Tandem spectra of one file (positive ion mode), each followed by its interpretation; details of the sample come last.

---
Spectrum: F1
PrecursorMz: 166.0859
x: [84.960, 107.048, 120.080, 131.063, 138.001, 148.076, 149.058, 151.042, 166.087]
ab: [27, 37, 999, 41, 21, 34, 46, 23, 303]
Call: Tentative composition C9H12NO2+. This scan alone may not settle the call. RT 31 s.
Fragment ions: 166.087: C9H12NO2+ (precursor) | 120.080: C8H10N+

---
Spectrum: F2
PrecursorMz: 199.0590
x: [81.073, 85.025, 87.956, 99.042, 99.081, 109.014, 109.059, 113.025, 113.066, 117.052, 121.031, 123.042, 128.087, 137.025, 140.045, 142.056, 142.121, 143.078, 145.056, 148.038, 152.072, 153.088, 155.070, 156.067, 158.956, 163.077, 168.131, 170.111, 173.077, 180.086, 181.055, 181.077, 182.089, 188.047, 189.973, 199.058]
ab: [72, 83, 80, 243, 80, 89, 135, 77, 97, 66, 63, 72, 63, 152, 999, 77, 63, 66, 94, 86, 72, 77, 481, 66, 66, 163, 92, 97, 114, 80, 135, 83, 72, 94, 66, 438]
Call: [M+H]+ of C9H10O5; best candidate, uncertain: Syringic acid, COc1cc(C(=O)O)cc(OC)c1O. This scan alone may not settle the call. RT 36 s.
Fragment ions: 199.058: C9H11O5+ (precursor) | 155.070: C8H11O3+ | 140.045: C7H8O3+• | 109.014: C2H5O5+
Possible structures for C9H10O5 [M+H]+ (probability): Syringic acid, COc1cc(C(=O)O)cc(OC)c1O 53% | 3-Hydroxy-4,5-dimethoxybenzoic acid, COc1cc(C(=O)O)cc(O)c1OC 16% | something else 31%

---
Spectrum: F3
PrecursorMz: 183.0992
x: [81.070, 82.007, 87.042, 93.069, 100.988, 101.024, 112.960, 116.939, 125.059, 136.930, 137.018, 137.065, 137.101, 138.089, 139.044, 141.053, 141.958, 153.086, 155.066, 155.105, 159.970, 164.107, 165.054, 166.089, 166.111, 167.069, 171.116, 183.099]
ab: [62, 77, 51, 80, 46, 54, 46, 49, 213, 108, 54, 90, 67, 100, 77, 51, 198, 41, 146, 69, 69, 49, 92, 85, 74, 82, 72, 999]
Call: Reads as inorganic or metal-containing ion. This scan alone may not settle the call. RT 42 s.

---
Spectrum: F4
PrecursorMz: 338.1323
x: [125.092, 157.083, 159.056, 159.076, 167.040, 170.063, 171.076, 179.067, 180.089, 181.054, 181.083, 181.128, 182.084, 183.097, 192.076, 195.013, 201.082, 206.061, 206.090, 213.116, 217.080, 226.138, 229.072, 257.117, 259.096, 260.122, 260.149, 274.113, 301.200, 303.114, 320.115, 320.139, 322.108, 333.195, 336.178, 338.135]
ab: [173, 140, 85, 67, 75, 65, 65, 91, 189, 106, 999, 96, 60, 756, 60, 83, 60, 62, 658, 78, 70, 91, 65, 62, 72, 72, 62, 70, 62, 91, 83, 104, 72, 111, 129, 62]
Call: Tentative composition C13H21N3NaO6+. RT 49 s.
Fragment ions: 338.135: C13H21N3NaO6+ (precursor) | 206.090: C8H13N3NaO2+ | 192.076: C9H10N3O2+ | 183.097: C5H15N2O5+ | 181.083: C8H14NaO3+ | 180.089: C9H12N2O2+• | 171.076: C7H11N2O3+ | 159.076: C6H11N2O3+ | 157.083: C6H14NaO3+

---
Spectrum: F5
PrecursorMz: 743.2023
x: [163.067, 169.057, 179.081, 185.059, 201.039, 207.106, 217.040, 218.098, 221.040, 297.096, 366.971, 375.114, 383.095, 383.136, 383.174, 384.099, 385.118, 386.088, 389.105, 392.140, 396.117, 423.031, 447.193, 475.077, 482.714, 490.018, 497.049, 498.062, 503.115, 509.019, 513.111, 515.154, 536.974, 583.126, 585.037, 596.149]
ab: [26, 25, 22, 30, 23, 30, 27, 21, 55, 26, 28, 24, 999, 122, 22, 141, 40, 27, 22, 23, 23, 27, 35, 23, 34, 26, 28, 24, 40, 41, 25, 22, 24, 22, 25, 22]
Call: Tentative composition C30H40NaO20+. This scan alone may not settle the call. RT 54 s.
Fragment ions: 503.115: C22H24NaO12+

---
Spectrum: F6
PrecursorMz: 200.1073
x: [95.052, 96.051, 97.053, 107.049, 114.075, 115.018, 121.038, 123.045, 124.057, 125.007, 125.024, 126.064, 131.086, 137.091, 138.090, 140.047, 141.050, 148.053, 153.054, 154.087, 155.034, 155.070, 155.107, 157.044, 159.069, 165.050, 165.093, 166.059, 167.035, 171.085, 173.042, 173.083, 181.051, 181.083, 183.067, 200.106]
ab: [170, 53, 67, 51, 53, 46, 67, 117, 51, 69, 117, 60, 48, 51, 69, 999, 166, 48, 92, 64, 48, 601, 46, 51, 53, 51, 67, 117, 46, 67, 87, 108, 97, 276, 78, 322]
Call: Tentative composition C13H14NO+. This scan alone may not settle the call. Much of the strong signal is not assigned to this ion. RT 55 s.

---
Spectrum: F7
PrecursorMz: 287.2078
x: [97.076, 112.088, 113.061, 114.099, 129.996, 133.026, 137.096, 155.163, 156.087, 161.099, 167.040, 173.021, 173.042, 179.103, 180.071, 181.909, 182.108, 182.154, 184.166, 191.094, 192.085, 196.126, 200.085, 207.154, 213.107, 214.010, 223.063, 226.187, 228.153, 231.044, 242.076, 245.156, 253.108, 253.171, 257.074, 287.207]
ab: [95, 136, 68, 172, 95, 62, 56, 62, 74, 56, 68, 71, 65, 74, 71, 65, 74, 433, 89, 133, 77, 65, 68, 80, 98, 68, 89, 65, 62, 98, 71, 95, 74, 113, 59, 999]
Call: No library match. No formula scored well. Small ions: 137.096 C9H13O+, 97.076 C5H9N2+. RT 67 s.

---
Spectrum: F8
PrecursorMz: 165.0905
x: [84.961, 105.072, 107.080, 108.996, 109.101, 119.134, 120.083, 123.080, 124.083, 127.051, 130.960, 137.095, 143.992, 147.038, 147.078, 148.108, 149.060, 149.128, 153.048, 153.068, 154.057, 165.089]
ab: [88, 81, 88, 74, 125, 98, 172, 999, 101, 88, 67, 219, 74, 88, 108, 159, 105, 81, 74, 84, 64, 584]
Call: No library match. Tentative formulas, best first: C10H13O2+, score 0.39. Precursor loses CO to 137.095, C2H2O to 123.080. Small ions: 109.101 C8H13+. RT 74 s.
